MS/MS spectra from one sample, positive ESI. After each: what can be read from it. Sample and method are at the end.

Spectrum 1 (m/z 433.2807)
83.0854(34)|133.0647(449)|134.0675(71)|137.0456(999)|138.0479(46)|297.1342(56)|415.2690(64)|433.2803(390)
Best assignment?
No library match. Ranked ion formulas (unconfirmed): C23H37N4O4+ 0.87. The first would be C23H36N4O4 as [M+H]+. Assuming C23H37N4O4+: fragments: 415.2690 C23H35N4O3+, 137.0456 C5H5N4O+, 133.0647 C9H9O+. Observed at 597 s.

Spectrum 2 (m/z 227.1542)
91.0544(89) C7H7+|107.0602(259) C6H7N2+|156.0805(67) C11H10N+ (C4H9N lost)|183.0914(123) C12H11N2+ (C3H8 lost)|184.0989(244) C12H12N2+•|185.1056(106)|225.1398(150)|227.1546(999) precursor
Best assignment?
Likely N-Isopropyl-N-phenyl-p-phenylenediamine, CC(C)Nc1ccc(Nc2ccccc2)cc1 (C15H18N2, [M+H]+). Likely class: Organonitrogen compounds. Confidence 0.88. Observed at 603 s.
Possible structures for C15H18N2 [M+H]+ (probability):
  N-Isopropyl-N-phenyl-p-phenylenediamine, CC(C)Nc1ccc(Nc2ccccc2)cc1 88%
  none of these 12%

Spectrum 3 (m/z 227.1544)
91.0538(26) C7H7+|106.0522(15)|107.0602(267) C6H7N2+|108.0629(17)|135.0819(27)|136.0989(23)|156.0810(67) C11H10N+ (C4H9N lost)|183.0923(121)|184.0995(250) C12H12N2+•|185.1056(124)|211.1227(15) C14H15N2+ (CH4 lost)|225.1391(46)|227.1541(999) precursor
Identity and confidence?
Likely N-Isopropyl-N-phenyl-p-phenylenediamine, CC(C)Nc1ccc(Nc2ccccc2)cc1 (C15H18N2, [M+H]+). Likely class: Organonitrogen compounds. Confidence 0.89. Observed at 606 s.
Possible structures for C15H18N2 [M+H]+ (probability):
  N-Isopropyl-N-phenyl-p-phenylenediamine, CC(C)Nc1ccc(Nc2ccccc2)cc1 89%
  none of these 11%

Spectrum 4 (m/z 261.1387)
91.0538(22)|115.0542(22)|117.0571(41)|128.0615(61)|129.0696(193) C10H9+|130.0670(49)|142.0652(17)|143.0722(19)|154.0651(36) C11H8N+|155.0722(44)|156.0806(258) C11H10N+|157.0838(34)|168.0682(29)|181.0764(33)|182.0835(26)|183.0916(841) C12H11N2+ (C6H6 lost)|184.0948(129)|261.1383(999) precursor
Best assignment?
Tentatively 2,5-dibenzylpyrazine, c1ccc(Cc2cnc(Cc3ccccc3)cn2)cc1 or a related isomer (C18H16N2, [M+H]+). Confidence 0.58. Observed at 617 s.
Possible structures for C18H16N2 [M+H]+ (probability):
  2,5-dibenzylpyrazine, c1ccc(Cc2cnc(Cc3ccccc3)cn2)cc1 37%
  4,6-dibenzylpyrimidine, c1ccc(Cc2cc(Cc3ccccc3)ncn2)cc1 4%
  none of these 59%

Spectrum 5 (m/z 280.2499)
81.0694(55) C6H9+|107.0848(124) C8H11+|135.0805(98)|168.1245(121) C7H14N5+|224.1869(282) C11H22N5+ (C4H8 lost)|280.2499(999) precursor
What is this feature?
C15H30N5+; most likely C15H29N5 as [M+H]+. No structure assigned. This scan alone may not settle the call. Confidence 0.91. Observed at 618 s.

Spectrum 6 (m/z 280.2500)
112.0618(47)|124.0867(50) C6H10N3+|126.1026(55) C6H12N3+|155.1528(47)|168.1240(170) C7H14N5+|180.1498(71) C10H18N3+|224.1876(219)|280.2501(999) precursor
Best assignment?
C15H30N5+; most likely C15H29N5 as [M+H]+. No structure assigned. Likely class: Organonitrogen compounds. Confidence 0.96. Observed at 621 s.

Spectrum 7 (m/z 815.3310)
195.0629(78) C8H12NaO4+|213.0720(23) C8H14NaO5+|281.0997(283) C12H18NaO6+|282.1012(28)|299.1100(64) C12H20NaO7+|367.1365(283) C16H24NaO8+|368.1401(51)|385.1473(84)|453.1726(183) C20H30NaO10+|454.1768(37)|471.1839(103)|472.1890(20)|539.2094(112) C24H36NaO12+|540.2126(26)|557.2191(65) C24H38NaO13+|625.2476(48) C30H41O14+|643.2564(35)|711.2850(34) C34H47O16+|815.3289(999) precursor
Best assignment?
Likely CC(O)CC(=O)OC(C)CC(=O)OC(C)CC(=O)OC(C)CC(=O)OC(C)CC(=O)OC(C)CC(=O)OC(C)CC(=O)OC(C)CC(=O)OC(C)CC(=O)O (C36H56O19, [M+Na]+). Likely class: Carboxylic acids and derivatives. Confidence 0.79. Observed at 626 s.
Possible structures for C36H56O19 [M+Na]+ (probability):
  CC(O)CC(=O)OC(C)CC(=O)OC(C)CC(=O)OC(C)CC(=O)OC(C)CC(=O)OC(C)CC(=O)OC(C)CC(=O)OC(C)CC(=O)OC(C)CC(=O)O 79%
  none of these 21%

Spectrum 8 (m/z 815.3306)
195.0618(52) C8H12NaO4+|213.0714(20)|281.0993(226) C12H18NaO6+|282.1031(28)|299.1109(62)|367.1364(232) C16H24NaO8+|368.1391(34)|385.1461(75) C16H26NaO9+|453.1733(172)|454.1776(42)|471.1823(89) C20H32NaO11+|472.1898(26) C20H33NaO11+•|539.2106(82) C26H35O12+|540.2134(25)|557.2191(51) C24H38NaO13+|625.2454(40) C28H42NaO14+|643.2551(33) C28H44NaO15+|711.2844(33) C34H47O16+|729.2909(27) C32H50NaO17+ (C4H6O2 lost)|815.3291(999) precursor
Annotation?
Likely CC(O)CC(=O)OC(C)CC(=O)OC(C)CC(=O)OC(C)CC(=O)OC(C)CC(=O)OC(C)CC(=O)OC(C)CC(=O)OC(C)CC(=O)OC(C)CC(=O)O (C36H56O19, [M+Na]+). Likely class: Carboxylic acids and derivatives. Confidence 0.79. Observed at 628 s.
Possible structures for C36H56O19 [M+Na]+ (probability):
  CC(O)CC(=O)OC(C)CC(=O)OC(C)CC(=O)OC(C)CC(=O)OC(C)CC(=O)OC(C)CC(=O)OC(C)CC(=O)OC(C)CC(=O)OC(C)CC(=O)O 79%
  none of these 21%

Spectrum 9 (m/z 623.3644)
69.0334(99) C4H5O+|81.0333(89) C5H5O+|85.0279(455) C4H5O2+|95.0850(91) C7H11+|97.0282(214) C5H5O2+|99.0433(95) C5H7O2+|109.0282(163) C6H5O2+|127.0386(387) C6H7O3+|145.0490(276) C6H9O4+|183.0662(69)|201.0762(101) C9H13O5+|299.2581(734) C18H35O3+|300.2622(159)|393.9684(74)|425.2899(78) C24H41O6+|443.3001(166) C24H43O7+|455.9863(66)|475.9945(71)|477.9880(93)|540.0068(162)|558.0150(63)|623.3633(999) precursor
Best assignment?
Best ion formula, uncertain: C30H55O13+. Observed at 633 s.

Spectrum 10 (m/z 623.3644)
69.0340(69) C4H5O+|85.0282(486) C4H5O2+|87.0440(63) C4H7O2+|95.0852(107) C7H11+|97.0281(324) C5H5O2+|97.1005(70) C7H13+|99.0440(78) C5H7O2+|109.0284(164) C6H5O2+|109.1008(73) C8H13+|127.0389(408) C6H7O3+|145.0493(223) C6H9O4+|183.0650(63) C9H11O4+|201.0759(84) C9H13O5+|299.2585(797)|300.2611(161)|393.9717(63)|425.2876(60)|443.3004(156) C24H43O7+|461.3109(83) C24H45O8+|477.9883(63)|540.0049(104)|623.3619(999) precursor
Which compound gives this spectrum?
The ion is C30H55O13+. Confidence 0.91. Observed at 634 s.

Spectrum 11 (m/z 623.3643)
69.0330(92) C4H5O+|81.0332(98) C5H5O+|81.0699(116) C6H9+|85.0281(749) C4H5O2+|95.0854(154) C7H11+|97.0282(405) C5H5O2+|97.1008(83) C7H13+|99.0439(95) C5H7O2+|109.0281(183) C6H5O2+|123.1169(84) C9H15+|127.0388(467) C6H7O3+|145.0492(272) C6H9O4+|299.2579(811) C18H35O3+|300.2617(135)|323.1835(125)|393.9711(85)|443.2999(155) C24H43O7+|455.9881(91)|461.3116(74)|477.9880(106)|540.0066(161)|623.3619(999) precursor
What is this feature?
Best ion formula, uncertain: C30H55O13+. Observed at 637 s.

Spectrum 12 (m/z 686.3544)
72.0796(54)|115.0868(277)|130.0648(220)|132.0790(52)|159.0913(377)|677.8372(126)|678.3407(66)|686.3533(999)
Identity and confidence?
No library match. No formula scored well. Fragments with one fitting formula: 159.0913 C10H11N2+, 130.0648 C9H8N+, 115.0868 C5H11N2O+. Possible markers: 159.0913 (tryptophan immonium), 130.0648 (indole methylene). Observed at 645 s.

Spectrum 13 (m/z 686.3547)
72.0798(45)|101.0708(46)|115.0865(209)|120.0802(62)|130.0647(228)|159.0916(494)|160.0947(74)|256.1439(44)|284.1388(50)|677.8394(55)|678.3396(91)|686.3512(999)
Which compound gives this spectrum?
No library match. No formula scored well. Fragments with one fitting formula: 159.0916 C10H11N2+, 130.0647 C9H8N+, 120.0802 C8H10N+, 115.0865 C5H11N2O+, 101.0708 C4H9N2O+. Possible markers: 159.0916 (tryptophan immonium), 130.0647 (indole methylene). Observed at 647 s.

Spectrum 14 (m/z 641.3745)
81.0698(87) C6H9+|83.0851(68) C6H11+|85.0282(107) C4H5O2+|85.1007(52) C6H13+|95.0853(177) C7H11+|97.1012(79) C7H13+|109.1011(93) C8H13+|111.1164(113) C8H15+|123.1166(75) C9H15+|125.1318(40)|127.0394(47) C6H7O3+|137.1326(70) C10H17+|145.0486(90) C6H9O4+|151.1474(60) C11H19+|163.0593(65) C6H11O5+|207.2117(81)|225.2218(111)|243.2325(49)|299.2584(624) C18H35O3+|300.2614(106)|317.2682(999) C18H37O4+|318.2723(185)
Which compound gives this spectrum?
Best ion formula, uncertain: C30H57O14+. Observed at 648 s.

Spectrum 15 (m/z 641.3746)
81.0697(63) C6H9+|83.0852(51) C6H11+|85.0283(87) C4H5O2+|85.1008(44) C6H13+|95.0853(145) C7H11+|97.1005(78) C7H13+|109.1008(91) C8H13+|111.1168(115) C8H15+|123.1166(87) C9H15+|125.1321(49) C9H17+|127.0387(41) C6H7O3+|137.1324(77) C10H17+|145.0497(99) C6H9O4+|151.1482(55) C11H19+|163.0604(58) C6H11O5+|207.2106(60) C15H27+|225.2213(108) C15H29O+|243.2317(59) C15H31O2+|299.2585(577)|300.2614(117)|317.2682(999) C18H37O4+|318.2722(201)
Annotation?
Best ion formula, uncertain: C30H57O14+. Observed at 649 s.

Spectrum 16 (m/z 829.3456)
195.0631(29) C8H12NaO4+|281.0994(98) C12H18NaO6+|295.1162(98) C15H19O6+|299.1095(60) C12H20NaO7+|367.1361(84) C16H24NaO8+|381.1536(108) C19H25O8+|385.1466(54) C16H26NaO9+|453.1737(50) C22H29O10+|467.1892(100) C23H31O10+|471.1864(54) C22H31O11+|485.2013(31) C23H33O11+|553.2259(92)|639.2623(42)|829.3452(999) precursor
Identity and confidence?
Best ion formula, uncertain: C37H58NaO19+. Confidence 0.59. Observed at 651 s.

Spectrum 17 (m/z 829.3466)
195.0633(30) C8H12NaO4+|281.0995(123) C12H18NaO6+|295.1140(91) C13H20NaO6+|299.1101(40) C12H20NaO7+|367.1372(116) C18H23O8+|381.1525(112) C19H25O8+|385.1443(50)|453.1750(47) C22H29O10+|467.1891(74)|471.1811(51)|485.2001(43) C23H33O11+|553.2263(55) C27H37O12+|639.2622(48)|829.3438(999) precursor
Which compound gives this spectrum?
Best ion formula, uncertain: C37H58NaO19+. Confidence 0.59. Observed at 654 s.

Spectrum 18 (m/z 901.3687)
195.0633(20) C8H12NaO4+|281.0995(111) C12H18NaO6+|299.1101(28) C12H20NaO7+|367.1376(118) C18H23O8+|368.1392(21)|385.1467(41) C16H26NaO9+|453.1728(109) C20H30NaO10+|454.1765(23)|471.1854(54) C22H31O11+|539.2103(92)|557.2172(49)|625.2463(48)|643.2535(34)|711.2794(32)|797.3202(38)|901.3654(999) precursor
What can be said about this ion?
Likely CC(O)CC(=O)OC(C)CC(=O)OC(C)CC(=O)OC(C)CC(=O)OC(C)CC(=O)OC(C)CC(=O)OC(C)CC(=O)OC(C)CC(=O)OC(C)CC(=O)OC(C)CC(=O)O (C40H62O21, [M+Na]+). Likely class: Carboxylic acids and derivatives. Confidence 0.76. Observed at 658 s.
Possible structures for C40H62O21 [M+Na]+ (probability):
  CC(O)CC(=O)OC(C)CC(=O)OC(C)CC(=O)OC(C)CC(=O)OC(C)CC(=O)OC(C)CC(=O)OC(C)CC(=O)OC(C)CC(=O)OC(C)CC(=O)OC(C)CC(=O)O 76%
  none of these 24%

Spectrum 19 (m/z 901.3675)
195.0625(26) C8H12NaO4+|281.0995(115) C12H18NaO6+|282.1011(15)|299.1100(42) C12H20NaO7+|367.1350(166) C16H24NaO8+|368.1386(35)|385.1461(53) C16H26NaO9+|453.1735(140)|454.1778(26)|471.1838(74)|539.2089(95) C24H36NaO12+|540.2134(19)|557.2203(54)|625.2468(66)|626.2465(19)|643.2548(39) C28H44NaO15+|711.2830(41)|712.2844(16)|797.3195(30)|815.3306(24)|901.3649(999) precursor
Best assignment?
Likely CC(O)CC(=O)OC(C)CC(=O)OC(C)CC(=O)OC(C)CC(=O)OC(C)CC(=O)OC(C)CC(=O)OC(C)CC(=O)OC(C)CC(=O)OC(C)CC(=O)OC(C)CC(=O)O (C40H62O21, [M+Na]+). Likely class: Carboxylic acids and derivatives. Confidence 0.76. Observed at 661 s.
Possible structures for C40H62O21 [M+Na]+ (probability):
  CC(O)CC(=O)OC(C)CC(=O)OC(C)CC(=O)OC(C)CC(=O)OC(C)CC(=O)OC(C)CC(=O)OC(C)CC(=O)OC(C)CC(=O)OC(C)CC(=O)OC(C)CC(=O)O 76%
  none of these 24%

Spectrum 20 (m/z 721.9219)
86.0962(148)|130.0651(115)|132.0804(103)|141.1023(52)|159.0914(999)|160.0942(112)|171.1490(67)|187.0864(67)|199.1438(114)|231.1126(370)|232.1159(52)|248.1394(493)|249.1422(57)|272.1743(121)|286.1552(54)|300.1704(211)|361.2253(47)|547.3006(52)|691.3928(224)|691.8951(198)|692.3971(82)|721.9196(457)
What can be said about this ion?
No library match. No formula scored well. Fragments with one fitting formula: 171.1490 C9H19N2O+, 159.0914 C10H11N2+, 141.1023 C7H13N2O+, 132.0804 C9H10N+, 130.0651 C9H8N+, 86.0962 C5H12N+. Possible markers: 159.0914 (tryptophan immonium). Observed at 679 s.

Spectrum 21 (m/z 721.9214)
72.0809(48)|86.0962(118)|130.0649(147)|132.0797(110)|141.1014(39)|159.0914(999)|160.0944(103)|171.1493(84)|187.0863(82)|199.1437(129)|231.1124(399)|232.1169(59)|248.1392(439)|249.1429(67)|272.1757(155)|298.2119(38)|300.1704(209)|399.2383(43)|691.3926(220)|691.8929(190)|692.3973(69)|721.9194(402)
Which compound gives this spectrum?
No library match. No formula scored well. Fragments with one fitting formula: 171.1493 C9H19N2O+, 159.0914 C10H11N2+, 130.0649 C9H8N+, 86.0962 C5H12N+. Possible markers: 159.0914 (tryptophan immonium). Observed at 682 s.

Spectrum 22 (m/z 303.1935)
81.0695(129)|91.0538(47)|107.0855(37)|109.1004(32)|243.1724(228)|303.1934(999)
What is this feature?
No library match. No formula scored well. Mass differences fit C2H4O2 to 243.1724. Fragments with one fitting formula: 107.0855 C8H11+, 91.0538 C7H7+, 81.0695 C6H9+. Possible markers: 91.0538 (benzyl or tropylium). Observed at 718 s.

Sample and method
Mass spectrometer: impact II
Run type: blank
Method: positive mode, impact II
Title: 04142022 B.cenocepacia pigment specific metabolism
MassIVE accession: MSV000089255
